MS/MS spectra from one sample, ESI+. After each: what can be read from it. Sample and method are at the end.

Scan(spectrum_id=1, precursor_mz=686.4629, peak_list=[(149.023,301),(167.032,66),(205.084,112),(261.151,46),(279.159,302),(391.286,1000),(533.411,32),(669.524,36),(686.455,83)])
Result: Best ion formula, uncertain: C40H64NO8+. Another ion of the same compound would help confirm this. Retention 4.2 min.

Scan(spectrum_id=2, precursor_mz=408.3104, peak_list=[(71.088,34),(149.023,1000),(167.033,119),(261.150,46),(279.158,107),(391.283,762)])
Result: Mass differences fit NH3 to 391.283. Likely formula C24H38O4 ([M+NH4]+, ion C24H42NO4+). Retention 4.2 min.
Possible structures for C24H38O4 [M+NH4]+ (probability): Bis(2-ethylhexyl) terephthalate, CCCCC(CC)COC(=O)c1ccc(C(=O)OCC(CC)CCCC)cc1 (0.30); bis(2-ethylhexyl) benzene-1,3-dicarboxylate, CCCCC(CC)COC(=O)c1cccc(C(=O)OCC(CC)CCCC)c1 (0.09); dioctyl benzene-1,4-dicarboxylate, CCCCCCCCOC(=O)c1ccc(C(=O)OCCCCCCCC)cc1 (0.06); bis(6-methylheptyl) benzene-1,3-dicarboxylate, CC(C)CCCCCOC(=O)c1cccc(C(=O)OCCCCCC(C)C)c1 (0.04); dioctyl benzene-1,3-dicarboxylate, CCCCCCCCOC(=O)c1cccc(C(=O)OCCCCCCCC)c1 (0.04); none of these (0.47)

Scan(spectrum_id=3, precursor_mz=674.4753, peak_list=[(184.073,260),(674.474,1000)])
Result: Probably PC 28:2, C36H68NO8P, as [M+H]+. A better scan would help confirm this. Retention 4.3 min.

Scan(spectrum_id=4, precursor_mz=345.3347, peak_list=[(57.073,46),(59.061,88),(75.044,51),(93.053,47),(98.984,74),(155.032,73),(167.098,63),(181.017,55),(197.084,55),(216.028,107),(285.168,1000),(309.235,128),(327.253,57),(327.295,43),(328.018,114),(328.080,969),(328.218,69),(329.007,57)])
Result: Small ions: 75.044 C3H7O2+, 59.061 C2H7N2+. Retention 4.3 min.

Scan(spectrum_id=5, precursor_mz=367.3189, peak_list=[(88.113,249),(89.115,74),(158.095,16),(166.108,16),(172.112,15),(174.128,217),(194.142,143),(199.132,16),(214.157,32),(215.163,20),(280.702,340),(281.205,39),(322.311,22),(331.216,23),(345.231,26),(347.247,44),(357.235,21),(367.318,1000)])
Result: Small ions: 88.113 C5H14N+. Retention 4.4 min.

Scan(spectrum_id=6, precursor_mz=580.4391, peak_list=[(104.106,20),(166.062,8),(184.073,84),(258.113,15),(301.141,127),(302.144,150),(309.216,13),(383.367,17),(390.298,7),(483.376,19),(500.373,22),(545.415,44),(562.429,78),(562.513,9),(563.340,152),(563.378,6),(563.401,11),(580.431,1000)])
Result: Mass differences fit H2O to 562.429. Small ions: 104.106 C5H14NO+. Retention 4.4 min.

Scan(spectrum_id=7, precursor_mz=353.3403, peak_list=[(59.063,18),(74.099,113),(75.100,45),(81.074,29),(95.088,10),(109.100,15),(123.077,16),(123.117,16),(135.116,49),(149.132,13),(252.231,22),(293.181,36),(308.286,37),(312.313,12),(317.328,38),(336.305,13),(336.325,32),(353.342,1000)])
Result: Small ions: 149.132 C11H17+, 123.117 C9H15+. Retention 4.5 min.

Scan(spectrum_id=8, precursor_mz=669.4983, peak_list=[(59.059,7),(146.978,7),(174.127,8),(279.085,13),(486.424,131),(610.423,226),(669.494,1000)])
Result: Mass differences fit C3H9N to 610.423. Tentatively the lipid SM 30:1;O2 (C35H71N2O6P, [M+Na]+). Retention 4.5 min.

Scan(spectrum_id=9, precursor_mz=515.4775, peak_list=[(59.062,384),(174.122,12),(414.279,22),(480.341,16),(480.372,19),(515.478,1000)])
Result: Composition C30H63N2O4+; not identified further. Another ion of the same compound would help confirm this. Retention 4.6 min.

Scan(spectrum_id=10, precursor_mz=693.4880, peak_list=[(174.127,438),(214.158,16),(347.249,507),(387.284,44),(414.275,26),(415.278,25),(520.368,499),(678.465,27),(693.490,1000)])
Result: Best ion formula, uncertain: C48H61N4+. Retention 4.6 min.

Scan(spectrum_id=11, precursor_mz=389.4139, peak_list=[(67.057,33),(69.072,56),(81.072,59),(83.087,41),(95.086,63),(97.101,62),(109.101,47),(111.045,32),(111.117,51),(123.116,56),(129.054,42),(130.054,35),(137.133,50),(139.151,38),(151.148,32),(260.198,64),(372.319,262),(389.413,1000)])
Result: Small ions: 151.148 C11H19+, 137.133 C10H17+, 111.117 C8H15+, 111.045 C6H7O2+, 109.101 C8H13+, 97.101 C7H13+, 95.086 C7H11+. Retention 4.9 min.

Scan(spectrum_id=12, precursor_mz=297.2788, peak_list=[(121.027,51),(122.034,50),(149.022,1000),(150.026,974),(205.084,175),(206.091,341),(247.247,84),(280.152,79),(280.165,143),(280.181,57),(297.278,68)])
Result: Composition C19H37O2+; not identified further. Another ion of the same compound would help confirm this. Some main peaks are unassigned, so the spectrum may be mixed. Retention 4.9 min.

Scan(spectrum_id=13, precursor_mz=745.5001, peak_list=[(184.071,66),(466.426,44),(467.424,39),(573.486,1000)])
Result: Best ion formula, uncertain: C40H74O10P+. Retention 4.9 min.

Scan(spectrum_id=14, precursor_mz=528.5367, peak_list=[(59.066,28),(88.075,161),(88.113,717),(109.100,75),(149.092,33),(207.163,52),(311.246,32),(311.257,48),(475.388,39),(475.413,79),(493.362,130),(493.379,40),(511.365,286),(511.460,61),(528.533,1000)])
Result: Small ions: 109.100 C8H13+, 88.113 C5H14N+, 88.075 C4H10NO+. Retention 5.0 min.

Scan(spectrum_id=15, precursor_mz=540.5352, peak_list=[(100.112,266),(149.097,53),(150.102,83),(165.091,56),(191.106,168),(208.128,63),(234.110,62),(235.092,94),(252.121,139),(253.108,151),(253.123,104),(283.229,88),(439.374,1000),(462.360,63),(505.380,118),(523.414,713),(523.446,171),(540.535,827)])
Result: Small ions: 149.097 C10H13O+, 100.112 C6H14N+. Retention 5.0 min.

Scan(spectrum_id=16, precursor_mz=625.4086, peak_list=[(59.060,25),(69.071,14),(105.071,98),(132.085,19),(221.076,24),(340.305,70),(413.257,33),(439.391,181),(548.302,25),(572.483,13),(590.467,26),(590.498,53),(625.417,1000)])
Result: Small ions: 105.071 C8H9+, 59.060 C2H7N2+. Retention 5.0 min.

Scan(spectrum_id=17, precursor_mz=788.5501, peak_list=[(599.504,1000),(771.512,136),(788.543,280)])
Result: Best ion formula, uncertain: C42H79NO10P+. Retention 5.1 min.

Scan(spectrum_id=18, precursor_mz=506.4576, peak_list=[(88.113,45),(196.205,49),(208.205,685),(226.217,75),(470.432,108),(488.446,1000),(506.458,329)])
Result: Mass differences fit H2O to 488.446. Tentatively the lipid Cer 32:3;O2 (C32H59NO3, [M+H]+). Retention 5.2 min.

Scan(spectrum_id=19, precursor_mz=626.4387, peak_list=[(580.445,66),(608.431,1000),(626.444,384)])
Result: Ranked ion formulas (unconfirmed): C38H60NO6+ 0.68. Top candidate: [M+H]+ of C38H59NO6. Retention 5.2 min.

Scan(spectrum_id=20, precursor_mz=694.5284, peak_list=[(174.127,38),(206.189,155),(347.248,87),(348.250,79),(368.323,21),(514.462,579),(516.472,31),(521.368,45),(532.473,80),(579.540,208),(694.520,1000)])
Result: Mass differences fit C6H10O5 to 532.473, C6H12O6 to 514.462. Small ions: 174.127 C12H16N+. Retention 5.2 min.

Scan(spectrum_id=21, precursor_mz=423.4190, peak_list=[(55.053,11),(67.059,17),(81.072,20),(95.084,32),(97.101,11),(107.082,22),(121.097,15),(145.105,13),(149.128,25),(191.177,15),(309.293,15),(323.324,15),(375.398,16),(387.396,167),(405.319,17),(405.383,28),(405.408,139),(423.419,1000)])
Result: Mass differences fit H2O to 405.408, 2 H2O to 387.396. Likely formula C28H54O2 ([M+H]+, ion C28H55O2+). Retention 5.2 min.
Possible structures for C28H54O2 [M+H]+ (probability): 5-tetracosyloxolan-2-one, CCCCCCCCCCCCCCCCCCCCCCCCC1CCC(=O)O1 (0.15); 6-tricosyloxan-2-one, CCCCCCCCCCCCCCCCCCCCCCCC1CCCC(=O)O1 (0.09); none of these (0.76)

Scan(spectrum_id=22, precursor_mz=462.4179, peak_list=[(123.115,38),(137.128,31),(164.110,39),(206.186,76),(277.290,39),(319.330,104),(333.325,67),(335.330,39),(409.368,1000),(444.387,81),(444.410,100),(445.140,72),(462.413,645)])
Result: Ranked ion formulas (unconfirmed): C26H56NO5+ 0.25. Retention 5.3 min.

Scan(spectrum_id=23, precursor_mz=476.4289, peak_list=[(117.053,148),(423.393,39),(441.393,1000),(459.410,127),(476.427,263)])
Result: Ranked ion formulas (unconfirmed): C27H58NO5+ 0.19. Retention 5.3 min.

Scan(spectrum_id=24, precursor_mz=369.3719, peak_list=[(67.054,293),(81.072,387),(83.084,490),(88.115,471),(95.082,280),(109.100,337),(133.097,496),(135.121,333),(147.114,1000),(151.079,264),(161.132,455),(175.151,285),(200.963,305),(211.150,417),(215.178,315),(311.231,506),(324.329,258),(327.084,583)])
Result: Small ions: 161.132 C12H17+, 67.054 C5H7+. Retention 5.3 min.

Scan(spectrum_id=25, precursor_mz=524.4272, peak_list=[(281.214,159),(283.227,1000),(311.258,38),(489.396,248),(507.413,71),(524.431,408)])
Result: Ranked ion formulas (unconfirmed): C31H58NO5+ 0.18. Retention 5.4 min.

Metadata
Organism or sample type: Aedes albopictus
Run details: time: 11 days post-oviposition; treatment: long day photoperiod (16h light:8h dark), non-diapause; method: QTOF positive mode; material: eggs
Project: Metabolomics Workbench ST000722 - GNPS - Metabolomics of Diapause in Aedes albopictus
